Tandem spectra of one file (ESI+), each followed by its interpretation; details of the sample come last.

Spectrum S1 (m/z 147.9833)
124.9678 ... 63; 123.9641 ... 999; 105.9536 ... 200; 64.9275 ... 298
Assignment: Reads as inorganic or metal-containing ion. Eluted at 348 s.

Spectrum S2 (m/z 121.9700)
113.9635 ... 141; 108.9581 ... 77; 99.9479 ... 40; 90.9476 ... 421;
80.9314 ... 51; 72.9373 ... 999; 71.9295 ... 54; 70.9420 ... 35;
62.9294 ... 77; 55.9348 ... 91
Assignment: Reads as inorganic or metal-containing ion. Eluted at 363 s.

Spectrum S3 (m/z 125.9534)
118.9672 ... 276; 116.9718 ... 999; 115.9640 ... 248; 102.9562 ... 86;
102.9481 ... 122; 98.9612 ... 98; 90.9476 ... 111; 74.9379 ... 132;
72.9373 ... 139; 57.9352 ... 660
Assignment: Reads as inorganic or metal-containing ion. Eluted at 361 s.

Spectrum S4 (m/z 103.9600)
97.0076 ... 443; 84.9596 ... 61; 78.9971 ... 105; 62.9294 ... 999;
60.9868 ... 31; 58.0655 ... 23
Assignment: Reads as inorganic or metal-containing ion. Eluted at 435 s.

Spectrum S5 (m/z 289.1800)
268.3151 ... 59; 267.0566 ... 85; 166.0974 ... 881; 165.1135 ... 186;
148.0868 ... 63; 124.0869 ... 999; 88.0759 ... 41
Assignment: Unknown. Eluted at 355 s.

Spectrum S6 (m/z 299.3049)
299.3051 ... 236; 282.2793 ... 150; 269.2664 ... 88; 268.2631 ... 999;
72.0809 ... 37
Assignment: Tentatively N-[3-(methylamino)propyl]tetradecanamide, CCCCCCCCCCCCCC(=O)NCCCNC or a related isomer (C18H38N2O, [M+H]+). Eluted at 354 s.
Chance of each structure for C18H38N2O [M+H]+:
- N-[3-(methylamino)propyl]tetradecanamide, CCCCCCCCCCCCCC(=O)NCCCNC, p=38%
- something else, p=62%
Peaks:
- 268.2631 C17H34NO+ (loss of CH5N)
- 282.2793 C18H36NO+ (loss of NH3)
- 299.3051 C18H39N2O+ (precursor)

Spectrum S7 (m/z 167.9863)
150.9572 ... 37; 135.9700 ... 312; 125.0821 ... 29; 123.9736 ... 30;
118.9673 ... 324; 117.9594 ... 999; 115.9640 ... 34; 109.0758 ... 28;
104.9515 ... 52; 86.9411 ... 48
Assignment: Reads as inorganic or metal-containing ion. Eluted at 359 s.

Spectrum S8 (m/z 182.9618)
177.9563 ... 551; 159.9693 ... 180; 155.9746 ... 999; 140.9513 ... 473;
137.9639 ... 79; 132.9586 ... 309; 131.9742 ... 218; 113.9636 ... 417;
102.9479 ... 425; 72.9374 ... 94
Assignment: Reads as inorganic or metal-containing ion. Eluted at 378 s.

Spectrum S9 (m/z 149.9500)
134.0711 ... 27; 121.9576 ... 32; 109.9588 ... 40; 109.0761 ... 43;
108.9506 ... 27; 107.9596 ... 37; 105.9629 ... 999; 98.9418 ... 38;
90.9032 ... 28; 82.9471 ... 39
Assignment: Reads as inorganic or metal-containing ion. Eluted at 359 s.

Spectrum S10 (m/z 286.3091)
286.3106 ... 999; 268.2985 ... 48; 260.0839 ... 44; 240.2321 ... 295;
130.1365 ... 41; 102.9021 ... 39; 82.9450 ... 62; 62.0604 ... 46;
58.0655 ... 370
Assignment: Neutral losses: H2O to 268.2985. Eluted at 355 s.

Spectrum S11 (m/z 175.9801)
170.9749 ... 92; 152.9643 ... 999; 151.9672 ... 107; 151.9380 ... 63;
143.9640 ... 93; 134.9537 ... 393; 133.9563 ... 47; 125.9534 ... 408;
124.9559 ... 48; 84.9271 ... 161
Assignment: Reads as inorganic or metal-containing ion. Eluted at 361 s.

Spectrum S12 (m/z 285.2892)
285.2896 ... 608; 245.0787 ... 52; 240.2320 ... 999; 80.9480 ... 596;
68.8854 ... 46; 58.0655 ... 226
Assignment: C17H37N2O+; most likely C17H36N2O as [M+H]+. No structure assigned. Eluted at 354 s.
Chance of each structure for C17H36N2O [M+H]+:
- N-[3-(Dimethylamino)propyl]dodecanamide, CCCCCCCCCCCC(=O)NCCCN(C)C, p=26%
- N-[2-(dimethylamino)ethyl]tridecanamide, CCCCCCCCCCCCC(=O)NCCN(C)C, p=5%
- N-[3-(ethylamino)propyl]dodecanamide, CCCCCCCCCCCC(=O)NCCCNCC, p=3%
- something else, p=66%
Peaks:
- 58.0655 C3H8N+
- 240.2320 C15H30NO+ (loss of C2H7N)
- 285.2896 C17H37N2O+ (precursor)

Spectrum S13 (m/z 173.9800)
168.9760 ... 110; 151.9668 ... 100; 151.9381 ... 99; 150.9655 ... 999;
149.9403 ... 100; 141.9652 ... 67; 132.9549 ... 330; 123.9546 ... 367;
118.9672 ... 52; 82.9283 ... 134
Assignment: Reads as inorganic or metal-containing ion. Eluted at 360 s.

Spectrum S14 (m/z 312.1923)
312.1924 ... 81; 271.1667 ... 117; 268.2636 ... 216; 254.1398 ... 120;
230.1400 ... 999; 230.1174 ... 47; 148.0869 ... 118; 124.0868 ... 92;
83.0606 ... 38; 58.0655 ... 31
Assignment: Tentative composition C16H22N7+. This ion alone may not settle the call. Eluted at 356 s.
Peaks:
- 124.0868 C6H10N3+ (loss of C10H12N4)
- 148.0869 C8H10N3+ (loss of C8H12N4)
- 230.1400 C12H16N5+ (loss of C4H6N2)
- 254.1398 C14H16N5+ (loss of C2H6N2)
- 271.1667 C14H19N6+ (loss of C2H3N)
- 312.1924 C16H22N7+ (precursor)

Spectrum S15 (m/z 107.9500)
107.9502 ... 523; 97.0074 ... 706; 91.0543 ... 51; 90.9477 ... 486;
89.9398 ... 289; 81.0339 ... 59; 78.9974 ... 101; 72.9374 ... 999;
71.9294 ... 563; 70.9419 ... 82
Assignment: Reads as inorganic or metal-containing ion. Eluted at 410 s.

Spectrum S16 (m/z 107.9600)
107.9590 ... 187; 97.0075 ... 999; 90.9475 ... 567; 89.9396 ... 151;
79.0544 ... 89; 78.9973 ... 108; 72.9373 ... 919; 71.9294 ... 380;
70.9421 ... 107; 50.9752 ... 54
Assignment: Reads as inorganic or metal-containing ion. Eluted at 442 s.

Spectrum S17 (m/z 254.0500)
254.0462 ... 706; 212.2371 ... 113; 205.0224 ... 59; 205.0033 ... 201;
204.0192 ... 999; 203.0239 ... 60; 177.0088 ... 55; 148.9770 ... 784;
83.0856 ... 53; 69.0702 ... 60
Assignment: No annotation. Eluted at 350 s.

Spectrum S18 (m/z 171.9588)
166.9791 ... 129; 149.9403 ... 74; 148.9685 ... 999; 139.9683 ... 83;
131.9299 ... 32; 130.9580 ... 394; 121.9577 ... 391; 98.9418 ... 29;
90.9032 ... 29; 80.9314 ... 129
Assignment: Reads as inorganic or metal-containing ion. Eluted at 367 s.

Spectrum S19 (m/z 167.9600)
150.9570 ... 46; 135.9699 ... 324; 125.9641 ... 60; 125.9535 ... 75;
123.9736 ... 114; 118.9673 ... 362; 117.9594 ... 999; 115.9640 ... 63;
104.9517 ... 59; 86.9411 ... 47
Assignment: Reads as inorganic or metal-containing ion. Eluted at 362 s.

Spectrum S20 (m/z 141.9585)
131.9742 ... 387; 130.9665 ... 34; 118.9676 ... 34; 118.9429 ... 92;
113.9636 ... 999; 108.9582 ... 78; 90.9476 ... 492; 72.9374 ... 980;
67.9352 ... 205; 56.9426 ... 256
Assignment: Reads as inorganic or metal-containing ion. Eluted at 452 s.

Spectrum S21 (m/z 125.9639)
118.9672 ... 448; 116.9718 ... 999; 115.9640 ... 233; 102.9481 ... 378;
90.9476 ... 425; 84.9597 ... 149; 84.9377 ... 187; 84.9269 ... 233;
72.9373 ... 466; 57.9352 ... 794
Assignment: Reads as inorganic or metal-containing ion. Eluted at 368 s.

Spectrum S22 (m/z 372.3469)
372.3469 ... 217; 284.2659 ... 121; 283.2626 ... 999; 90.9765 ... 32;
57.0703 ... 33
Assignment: [M]+ of C22H46NO3; probably 2-hexadecanoyloxyethyl-(2-hydroxyethyl)-dimethylazanium, CCCCCCCCCCCCCCCC(=O)OCC[N+](C)(C)CCO or a near isomer. Eluted at 353 s.
Chance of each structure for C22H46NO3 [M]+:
- 2-hexadecanoyloxyethyl-(2-hydroxyethyl)-dimethylazanium, CCCCCCCCCCCCCCCC(=O)OCC[N+](C)(C)CCO, p=79%
- something else, p=21%
Peaks:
- 283.2626 C18H35O2+ (loss of C4H11NO)
- 372.3469 C22H46NO3+ (precursor)

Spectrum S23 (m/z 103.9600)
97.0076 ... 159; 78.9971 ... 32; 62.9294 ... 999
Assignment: Reads as inorganic or metal-containing ion. Eluted at 388 s.

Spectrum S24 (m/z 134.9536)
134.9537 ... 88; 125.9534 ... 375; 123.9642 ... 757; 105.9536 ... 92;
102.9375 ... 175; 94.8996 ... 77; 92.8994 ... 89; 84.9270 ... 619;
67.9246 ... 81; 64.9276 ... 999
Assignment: Reads as inorganic or metal-containing ion. Eluted at 359 s.

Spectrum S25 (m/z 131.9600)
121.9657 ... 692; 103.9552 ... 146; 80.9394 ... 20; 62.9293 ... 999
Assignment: Reads as inorganic or metal-containing ion. Eluted at 348 s.

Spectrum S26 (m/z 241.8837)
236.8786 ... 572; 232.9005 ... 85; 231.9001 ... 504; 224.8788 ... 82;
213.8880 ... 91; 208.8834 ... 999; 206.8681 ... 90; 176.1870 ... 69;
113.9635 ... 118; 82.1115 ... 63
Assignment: Reads as inorganic or metal-containing ion. Eluted at 366 s.

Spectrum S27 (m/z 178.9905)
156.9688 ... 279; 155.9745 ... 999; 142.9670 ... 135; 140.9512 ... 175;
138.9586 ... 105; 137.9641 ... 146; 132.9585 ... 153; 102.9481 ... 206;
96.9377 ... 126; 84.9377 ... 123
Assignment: Reads as inorganic or metal-containing ion. Eluted at 355 s.

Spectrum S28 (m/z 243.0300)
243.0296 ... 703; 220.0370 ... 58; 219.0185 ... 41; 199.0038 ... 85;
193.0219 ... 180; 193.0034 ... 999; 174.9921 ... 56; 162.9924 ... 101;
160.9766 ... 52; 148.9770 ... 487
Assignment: Reads as metal adduct ion. Eluted at 350 s.

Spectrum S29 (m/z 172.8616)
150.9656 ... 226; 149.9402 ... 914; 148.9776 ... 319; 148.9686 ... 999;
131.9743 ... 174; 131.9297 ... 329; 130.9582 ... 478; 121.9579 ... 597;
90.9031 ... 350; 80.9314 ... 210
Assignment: Reads as inorganic or metal-containing ion. Eluted at 376 s.

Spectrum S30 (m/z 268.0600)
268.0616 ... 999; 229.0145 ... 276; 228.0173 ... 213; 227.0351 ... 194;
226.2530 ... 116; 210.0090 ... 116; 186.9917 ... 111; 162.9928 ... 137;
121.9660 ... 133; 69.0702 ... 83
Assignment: Reads as iron adduct ion (FeC9H16N4O2+). Eluted at 350 s.

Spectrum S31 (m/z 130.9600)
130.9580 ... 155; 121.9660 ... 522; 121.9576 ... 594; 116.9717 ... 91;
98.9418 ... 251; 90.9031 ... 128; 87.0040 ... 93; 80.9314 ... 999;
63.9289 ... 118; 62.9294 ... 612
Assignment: Reads as inorganic or metal-containing ion. Eluted at 362 s.

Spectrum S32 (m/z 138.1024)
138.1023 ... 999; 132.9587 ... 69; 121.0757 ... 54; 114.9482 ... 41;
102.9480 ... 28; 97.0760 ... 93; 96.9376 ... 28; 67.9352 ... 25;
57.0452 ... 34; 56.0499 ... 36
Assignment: Ion formula C7H12N3+; adduct and structure open. This scan alone may not settle the call. Eluted at 348 s.
Peaks:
- 56.0499 C3H6N+ (loss of C4H6N2)
- 57.0452 C2H5N2+ (loss of C5H7N)
- 97.0760 C5H9N2+ (loss of C2H3N)
- 121.0757 C7H9N2+ (loss of NH3)
- 138.1023 C7H12N3+ (precursor)

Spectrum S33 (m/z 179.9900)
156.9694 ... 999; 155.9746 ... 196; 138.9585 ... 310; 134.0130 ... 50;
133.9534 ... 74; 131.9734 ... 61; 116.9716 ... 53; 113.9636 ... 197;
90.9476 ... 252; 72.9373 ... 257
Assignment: Reads as inorganic or metal-containing ion. Eluted at 389 s.

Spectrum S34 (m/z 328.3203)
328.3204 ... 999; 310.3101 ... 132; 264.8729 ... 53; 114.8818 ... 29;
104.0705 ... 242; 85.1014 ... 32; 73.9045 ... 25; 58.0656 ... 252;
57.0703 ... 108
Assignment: Tentatively carboxymethyl-hexadecyl-dimethylazanium, CCCCCCCCCCCCCCCC[N+](C)(C)CC(=O)[O-] or a related isomer (C20H41NO2, [M+H]+). Likely class: Carboxylic acids and derivatives. Eluted at 356 s.
Chance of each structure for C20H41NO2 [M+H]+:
- carboxymethyl-hexadecyl-dimethylazanium, CCCCCCCCCCCCCCCC[N+](C)(C)CC(=O)[O-], p=46%
- something else, p=54%
Peaks:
- 57.0703 C4H9+
- 58.0656 C3H8N+
- 85.1014 C6H13+
- 104.0705 C4H10NO2+
- 310.3101 C20H40NO+ (loss of H2O)
- 328.3204 C20H42NO2+ (precursor)

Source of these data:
Acquired on: Q Exactive
Method: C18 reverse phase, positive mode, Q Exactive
Run type: blank
Title: ONR Primary - Stool
Tags: metabolomics, GNPS, Humans, Sleep
